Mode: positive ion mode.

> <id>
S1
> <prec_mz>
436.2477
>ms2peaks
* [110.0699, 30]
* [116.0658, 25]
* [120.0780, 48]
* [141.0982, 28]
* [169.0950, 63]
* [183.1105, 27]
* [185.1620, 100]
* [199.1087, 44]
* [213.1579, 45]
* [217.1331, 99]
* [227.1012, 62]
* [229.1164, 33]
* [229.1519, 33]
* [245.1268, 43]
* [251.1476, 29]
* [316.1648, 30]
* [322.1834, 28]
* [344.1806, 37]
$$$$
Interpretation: Tentative composition C22H34N3O6+. The call may need more than this one scan. Retention time: 4.8 min.
Peak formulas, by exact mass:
  m/z 110.0699 C5H8N3+
  m/z 169.0950 C8H13N2O2+
  m/z 183.1105 C9H15N2O2+
  m/z 213.1579 C11H21N2O2+
  m/z 217.1331 C13H17N2O+
  m/z 227.1012 C10H15N2O4+
  m/z 229.1164 C10H17N2O4+
  m/z 229.1519 C11H21N2O3+
  m/z 245.1268 C14H17N2O2+
  m/z 251.1476 C11H23O6+
  m/z 316.1648 C17H22N3O3+
  m/z 344.1806 C15H26N3O6+

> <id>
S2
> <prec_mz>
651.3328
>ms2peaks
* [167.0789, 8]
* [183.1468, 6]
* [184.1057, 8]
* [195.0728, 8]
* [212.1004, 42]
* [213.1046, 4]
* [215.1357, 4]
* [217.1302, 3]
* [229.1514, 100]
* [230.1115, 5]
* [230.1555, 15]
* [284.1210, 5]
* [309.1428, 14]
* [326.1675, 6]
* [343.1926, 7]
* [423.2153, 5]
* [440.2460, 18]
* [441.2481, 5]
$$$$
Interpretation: Ion C30H47N6O10+, likely [M+H]+ of C30H46N6O10; structure open. This scan alone may not settle the call. Retention time: 4.8 min.
Peak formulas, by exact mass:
  m/z 230.1115 C9H16N3O4+

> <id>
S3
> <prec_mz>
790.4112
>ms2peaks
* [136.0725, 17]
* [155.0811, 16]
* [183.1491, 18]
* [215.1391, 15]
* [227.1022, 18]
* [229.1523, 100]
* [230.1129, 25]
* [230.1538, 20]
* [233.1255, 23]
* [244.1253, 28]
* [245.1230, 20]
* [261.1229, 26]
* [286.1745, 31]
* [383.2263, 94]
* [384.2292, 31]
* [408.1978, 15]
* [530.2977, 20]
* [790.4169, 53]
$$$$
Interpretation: [M+H]+ of C41H55N7O9; a weak lead is CCC(C)C(NC(=O)C1CCCN1C(=O)CNC(=O)C1CCCN1C(=O)C(Cc1ccccc1)NC(=O)C1CCCN1C(=O)C(N)Cc1ccc(O)cc1)C(=O)O or something close to it. Retention time: 4.8 min.
Peak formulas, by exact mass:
  m/z 155.0811 C7H11N2O2+
  m/z 183.1491 C10H19N2O+
  m/z 215.1391 C10H19N2O3+
  m/z 244.1253 C5H18N5O6+
  m/z 245.1230 C9H17N4O4+
  m/z 261.1229 C14H17N2O3+
  m/z 790.4169 precursor
Candidates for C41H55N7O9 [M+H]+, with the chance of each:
  0.40 CCC(C)C(NC(=O)C1CCCN1C(=O)CNC(=O)C1CCCN1C(=O)C(Cc1ccccc1)NC(=O)C1CCCN1C(=O)C(N)Cc1ccc(O)cc1)C(=O)O
  0.04 CC(C)CC(NC(=O)C1CCCN1C(=O)CNC(=O)C1CCCN1C(=O)C(Cc1ccccc1)NC(=O)C1CCCN1C(=O)C(N)Cc1ccc(O)cc1)C(=O)O (in silico)
  0.56 other

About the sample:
Species: Staphylococcus aureus
MS platform: impact
Time: 1.0 h
Medium: CA-MHB
Strain: LAC
Method: positive polarity, MS2
Study: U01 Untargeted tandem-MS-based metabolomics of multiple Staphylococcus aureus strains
